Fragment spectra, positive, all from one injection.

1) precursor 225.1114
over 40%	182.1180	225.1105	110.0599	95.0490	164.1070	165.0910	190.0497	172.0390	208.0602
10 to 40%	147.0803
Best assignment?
Best ion formula, uncertain: C12H17O4+. A better scan would help confirm this. RT = 1.7 min

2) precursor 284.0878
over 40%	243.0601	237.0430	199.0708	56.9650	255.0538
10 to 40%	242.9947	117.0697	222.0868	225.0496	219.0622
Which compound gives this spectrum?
Small ions: 117.0697 C9H9+. RT = 1.6 min

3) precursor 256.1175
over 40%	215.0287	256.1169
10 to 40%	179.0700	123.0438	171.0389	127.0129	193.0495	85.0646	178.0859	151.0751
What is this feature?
Likely formula C12H17NO5 ([M+H]+, ion C12H18NO5+). A better scan would help confirm this. RT = 1.4 min.
Fragment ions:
- 85.0646 C5H9O+
- 123.0438 C7H7O2+
- 151.0751 C9H11O2+
- 178.0859 C10H12NO2+ (loss of C2H6O3)
- 179.0700 C10H11O3+ (loss of C2H7NO2)
- 193.0495 C10H9O4+ (loss of C2H9NO)
- 256.1169 C12H18NO5+ (precursor)

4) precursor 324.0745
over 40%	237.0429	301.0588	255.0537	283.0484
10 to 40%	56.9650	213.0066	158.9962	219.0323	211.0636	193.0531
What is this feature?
Reads as metal adduct ion. RT = 1.6 min

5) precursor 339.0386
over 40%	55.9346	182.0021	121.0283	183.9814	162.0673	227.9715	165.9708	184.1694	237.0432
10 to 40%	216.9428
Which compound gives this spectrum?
Reads as iron adduct ion (FeC13H17NO6+). RT = 1.6 min

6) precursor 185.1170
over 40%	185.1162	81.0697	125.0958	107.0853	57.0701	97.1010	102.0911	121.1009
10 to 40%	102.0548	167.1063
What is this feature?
Mass differences fit H2O to 167.1063, C2H4O2 to 125.0958, CH2O2 + H2O to 121.1009. Small ions: 125.0958 C8H13O+, 121.1009 C9H13+, 107.0853 C8H11+, 97.1010 C7H13+, 81.0697 C6H9+, 57.0701 C4H9+. RT = 1.5 min

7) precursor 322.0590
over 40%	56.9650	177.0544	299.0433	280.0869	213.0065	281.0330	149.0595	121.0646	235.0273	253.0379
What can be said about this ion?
Reads as calcium adduct ion (CaC13H16NO6+). RT = 1.8 min

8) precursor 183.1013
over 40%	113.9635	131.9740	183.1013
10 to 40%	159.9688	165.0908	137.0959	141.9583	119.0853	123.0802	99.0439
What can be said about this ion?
The ion is C10H15O3+. RT = 1.8 min.
Fragment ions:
- 99.0439 C5H7O2+ (loss of C5H8O)
- 119.0853 C9H11+ (loss of CH2O2 + H2O)
- 123.0802 C8H11O+ (loss of C2H4O2)
- 137.0959 C9H13O+ (loss of CH2O2)
- 165.0908 C10H13O2+ (loss of H2O)
- 183.1013 C10H15O3+ (precursor)

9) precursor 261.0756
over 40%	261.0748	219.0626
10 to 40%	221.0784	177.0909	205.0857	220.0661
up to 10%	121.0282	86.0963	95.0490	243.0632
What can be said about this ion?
Reads as calcium adduct ion (CaC9H16N3O2Na+). RT = 1.8 min

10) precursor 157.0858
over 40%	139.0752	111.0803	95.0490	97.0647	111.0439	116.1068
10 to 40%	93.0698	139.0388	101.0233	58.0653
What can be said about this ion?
Mass differences fit H2O to 139.0752, CH2O2 to 111.0803, C2H6O to 111.0439, C2H4O2 to 97.0647. Small ions: 139.0752 C8H11O2+, 111.0803 C7H11O+, 111.0439 C6H7O2+, 101.0233 C4H5O3+, 97.0647 C6H9O+, 95.0490 C6H7O+, 93.0698 C7H9+. RT = 1.7 min

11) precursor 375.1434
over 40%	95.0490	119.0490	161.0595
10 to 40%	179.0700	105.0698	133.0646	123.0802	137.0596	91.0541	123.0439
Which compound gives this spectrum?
Best ion formula, uncertain: C20H23O7+. RT = 1.9 min.
Fragment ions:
- 91.0541 C7H7+
- 95.0490 C6H7O+
- 105.0698 C8H9+
- 119.0490 C8H7O+
- 123.0439 C7H7O2+
- 123.0802 C8H11O+
- 133.0646 C9H9O+
- 137.0596 C8H9O2+
- 161.0595 C10H9O2+
- 179.0700 C10H11O3+

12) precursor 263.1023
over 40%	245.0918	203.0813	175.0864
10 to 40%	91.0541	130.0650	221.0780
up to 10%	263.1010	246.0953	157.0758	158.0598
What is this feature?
Tentatively O=C(O)CC1NC(=O)C(Cc2ccccc2)NC1=O or a related isomer (C13H14N2O4, [M+H]+). Likely class: Carboxylic acids and derivatives. RT = 1.6 min.
Chance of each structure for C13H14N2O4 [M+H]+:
- O=C(O)CC1NC(=O)C(Cc2ccccc2)NC1=O: 0.65
- not listed: 0.35
Fragment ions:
- 91.0541 C7H7+
- 130.0650 C9H8N+
- 157.0758 C10H9N2+
- 175.0864 C10H11N2O+ (loss of C3H4O3)
- 203.0813 C11H11N2O2+ (loss of C2H4O2)
- 245.0918 C13H13N2O3+ (loss of H2O)
- 263.1010 C13H15N2O4+ (precursor)

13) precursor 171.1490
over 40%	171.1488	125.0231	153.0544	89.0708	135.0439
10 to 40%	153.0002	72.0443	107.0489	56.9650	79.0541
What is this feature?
The ion is C9H19N2O+. A better scan would help confirm this. Some main peaks are unassigned, so the spectrum may be mixed. RT = 1.8 min

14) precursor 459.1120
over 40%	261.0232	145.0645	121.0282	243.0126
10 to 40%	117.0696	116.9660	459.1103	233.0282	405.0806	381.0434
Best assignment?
Reads as calcium adduct ion (CaC14H26N3O10Na+). RT = 1.5 min

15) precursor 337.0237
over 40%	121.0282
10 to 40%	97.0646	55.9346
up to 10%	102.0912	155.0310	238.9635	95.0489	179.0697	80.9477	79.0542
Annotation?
Reads as iron adduct ion (FeC13H15NO6+). A better scan would help confirm this. RT = 1.9 min

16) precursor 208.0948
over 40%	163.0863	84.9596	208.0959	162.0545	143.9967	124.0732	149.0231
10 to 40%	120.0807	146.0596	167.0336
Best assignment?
Small ions: 120.0807 C8H10N+. RT = 1.4 min

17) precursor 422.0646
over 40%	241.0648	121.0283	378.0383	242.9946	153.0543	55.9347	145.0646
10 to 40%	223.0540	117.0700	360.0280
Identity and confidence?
Small ions: 153.0543 C8H9O3+, 117.0700 C9H9+. RT = 1.5 min

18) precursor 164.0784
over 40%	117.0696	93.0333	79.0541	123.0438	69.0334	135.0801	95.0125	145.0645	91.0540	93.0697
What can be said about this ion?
Small ions: 69.0334 C4H5O+. RT = 1.9 min

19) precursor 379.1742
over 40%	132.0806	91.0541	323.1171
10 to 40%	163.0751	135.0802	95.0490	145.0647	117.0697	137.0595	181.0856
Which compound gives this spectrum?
Best ion formula, uncertain: C20H27O7+. RT = 1.6 min.
Fragment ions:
- 91.0541 C7H7+
- 95.0490 C6H7O+
- 117.0697 C9H9+
- 135.0802 C9H11O+
- 137.0595 C8H9O2+
- 145.0647 C10H9O+
- 163.0751 C10H11O2+
- 181.0856 C10H13O3+

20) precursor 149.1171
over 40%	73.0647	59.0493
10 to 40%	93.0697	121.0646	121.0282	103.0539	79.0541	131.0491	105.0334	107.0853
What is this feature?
Likely formula C7H16O3 ([M+H]+, ion C7H17O3+). RT = 1.5 min

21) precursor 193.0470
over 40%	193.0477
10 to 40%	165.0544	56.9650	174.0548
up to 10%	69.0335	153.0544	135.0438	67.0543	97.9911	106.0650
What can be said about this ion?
The ion is C8H10NaO4+. This ion alone may not settle the call. RT = 1.6 min

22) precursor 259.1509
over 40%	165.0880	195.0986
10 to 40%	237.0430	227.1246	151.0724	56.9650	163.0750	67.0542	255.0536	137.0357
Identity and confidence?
Likely formula C9H18N6O3 ([M+H]+, ion C9H19N6O3+). RT = 1.5 min.
Chance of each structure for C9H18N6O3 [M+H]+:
- COCNc1nc(NCOC)nc(NCOC)n1: 0.33
- COCNc1nc(N)nc(N(COC)COC)n1: 0.09
- 4-N,5-N,6-N-tris(methoxymethyl)triazine-4,5,6-triamine, COCNc1nnnc(NCOC)c1NCOC: 0.06
- not listed: 0.52
Fragment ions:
- 67.0542 C5H7+
- 165.0880 C6H9N6+ (loss of C3H10O3)
- 195.0986 C7H11N6O+ (loss of C2H8O2)
- 227.1246 C8H15N6O2+ (loss of CH4O)

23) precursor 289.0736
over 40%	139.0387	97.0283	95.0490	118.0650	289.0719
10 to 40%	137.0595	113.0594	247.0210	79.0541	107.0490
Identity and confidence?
Small ions: 139.0387 C7H7O3+, 137.0595 C8H9O2+, 118.0650 C8H8N+, 113.0594 C6H9O2+, 107.0490 C7H7O+, 97.0283 C5H5O2+, 95.0490 C6H7O+, 79.0541 C6H7+. Tentative formulas, best first: C15H14ClN2O2+, score 0.20. RT = 1.7 min

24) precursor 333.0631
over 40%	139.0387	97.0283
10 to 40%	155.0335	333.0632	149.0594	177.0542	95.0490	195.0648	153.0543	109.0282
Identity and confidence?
Reads as calcium adduct ion (CaC15H17O6+). RT = 1.5 min

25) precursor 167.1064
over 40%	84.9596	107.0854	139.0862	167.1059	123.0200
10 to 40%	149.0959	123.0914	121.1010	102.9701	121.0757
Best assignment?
Best ion formula, uncertain: C10H15O2+. Some main peaks are unassigned, so the spectrum may be mixed. RT = 1.5 min

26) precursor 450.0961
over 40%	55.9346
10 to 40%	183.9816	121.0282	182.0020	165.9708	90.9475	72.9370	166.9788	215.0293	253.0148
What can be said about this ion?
No annotation. RT = 1.6 min

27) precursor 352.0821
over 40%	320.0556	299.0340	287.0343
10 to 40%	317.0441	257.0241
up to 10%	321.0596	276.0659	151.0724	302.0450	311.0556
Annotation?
Likely formula C13H16Cl2N2O4 ([M+NH4]+, ion C13H20Cl2N3O4+). A better scan would help confirm this. RT = 1.6 min.
Chance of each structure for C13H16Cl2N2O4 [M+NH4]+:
- CC(=O)Nc1ccc(C(O)C(CO)NC(=O)C(Cl)Cl)cc1: 0.34
- not listed: 0.66
Fragment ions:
- 257.0241 C11H11Cl2N2O+ (loss of C2H9NO3)
- 276.0659 C11H16Cl2N3O+ (loss of C2H4O3)
- 287.0343 C12H13Cl2N2O2+ (loss of CH7NO2)
- 299.0340 C13H13Cl2N2O2+ (loss of 2 H2O + NH3)
- 302.0450 C12H14Cl2N3O2+ (loss of CH6O2)
- 311.0556 C11H17Cl2N2O4+ (loss of C2H3N)
- 317.0441 C13H15Cl2N2O3+ (loss of H2O + NH3)
- 320.0556 C12H16Cl2N3O3+ (loss of CH4O)

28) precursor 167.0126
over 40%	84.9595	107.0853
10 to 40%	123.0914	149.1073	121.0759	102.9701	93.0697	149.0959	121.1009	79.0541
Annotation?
Reads as inorganic or metal-containing ion. A better scan would help confirm this. RT = 1.7 min

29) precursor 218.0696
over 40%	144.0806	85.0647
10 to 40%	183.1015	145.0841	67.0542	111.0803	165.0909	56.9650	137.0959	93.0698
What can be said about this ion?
Small ions: 144.0806 C10H10N+, 111.0803 C7H11O+, 85.0647 C5H9O+, 67.0542 C5H7+. RT = 1.4 min

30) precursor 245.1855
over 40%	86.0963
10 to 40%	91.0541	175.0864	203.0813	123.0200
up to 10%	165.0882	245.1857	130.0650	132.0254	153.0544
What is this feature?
Tentatively H-Leu-Ile-OH, CCC(C)C(NC(=O)C(N)CC(C)C)C(=O)O or a related isomer (C12H24N2O3, [M+H]+). Likely class: Carboxylic acids and derivatives. RT = 1.5 min.
Chance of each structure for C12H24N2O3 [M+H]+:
- Isoleucylisoleucine, CCC(C)C(N)C(=O)NC(C(=O)O)C(C)CC: 0.09
- H-Leu-Ile-OH, CCC(C)C(NC(=O)C(N)CC(C)C)C(=O)O: 0.08
- Leucylleucine, CC(C)CC(N)C(=O)NC(CC(C)C)C(=O)O: 0.07
- H-Ile-Leu-OH, CCC(C)C(N)C(=O)NC(CC(C)C)C(=O)O: 0.05
- not listed: 0.71
Fragment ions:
- 86.0963 C5H12N+
- 91.0541 C7H7+
- 130.0650 C9H8N+
- 245.1857 C12H25N2O3+ (precursor)

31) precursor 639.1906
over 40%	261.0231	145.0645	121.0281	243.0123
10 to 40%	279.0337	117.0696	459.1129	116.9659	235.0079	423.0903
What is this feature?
Small ions: 117.0696 C9H9+. RT = 1.5 min

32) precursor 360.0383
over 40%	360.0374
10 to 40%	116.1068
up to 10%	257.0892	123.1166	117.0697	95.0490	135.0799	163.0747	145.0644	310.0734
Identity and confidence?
Small ions: 135.0799 C9H11O+, 123.1166 C9H15+, 117.0697 C9H9+, 116.1068 C6H14NO+, 95.0490 C6H7O+. RT = 1.7 min

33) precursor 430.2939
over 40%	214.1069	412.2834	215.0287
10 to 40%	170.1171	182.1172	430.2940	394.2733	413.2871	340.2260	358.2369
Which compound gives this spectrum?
[M+H]+ of C26H39NO4, probably CCC(C)c1c(O)c(C(=O)C2C3C(C)CC(C)CC3C=CC2C2(C)OC2C)c(O)n1C. RT = 1.5 min.
Chance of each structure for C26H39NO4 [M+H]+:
- CCC(C)c1c(O)c(C(=O)C2C3C(C)CC(C)CC3C=CC2C2(C)OC2C)c(O)n1C: 0.73
- C=C(C(C)O)C1C=CC2CC(C)CC(C)C2C1C(O)=C1C(=O)C(C(C)CC)N(C)C1=O: 0.08
- CC1=CC2CC(C)CC(C)C2C(C(=O)C2=C(O)C(C(C)C)N(C)C2=O)C1C1(C)OC1C: 0.03
- not listed: 0.16
Fragment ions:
- 170.1171 C9H16NO2+ (*c1c(O)c(C(C)CC)n(C)c1O)
- 182.1172 C10H16NO2+
- 214.1069 C10H16NO4+
- 340.2260 C22H30NO2+ (loss of C4H10O2)
- 358.2369 C22H32NO3+ (*C1C=CC2CC(C)CC(C)C2C1C(=O)c1c(O)c(C(C)CC)n(C)c1O)
- 394.2733 C26H36NO2+ (loss of 2 H2O)
- 412.2834 C26H38NO3+ (loss of H2O)
- 430.2940 C26H40NO4+ (precursor)

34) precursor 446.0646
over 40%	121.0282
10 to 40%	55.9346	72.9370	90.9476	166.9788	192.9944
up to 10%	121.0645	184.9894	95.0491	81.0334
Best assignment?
Small ions: 121.0645 C8H9O+, 95.0491 C6H7O+, 81.0334 C5H5O+. RT = 1.8 min

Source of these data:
Organism: Alternaria
MS platform: Q Exactive
Preparation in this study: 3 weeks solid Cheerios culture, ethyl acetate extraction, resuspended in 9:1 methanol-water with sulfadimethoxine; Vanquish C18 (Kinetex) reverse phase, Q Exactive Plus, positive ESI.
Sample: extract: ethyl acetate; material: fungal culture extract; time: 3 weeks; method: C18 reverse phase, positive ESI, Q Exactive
Dataset: Chemical and Genetic Fungal Diversity
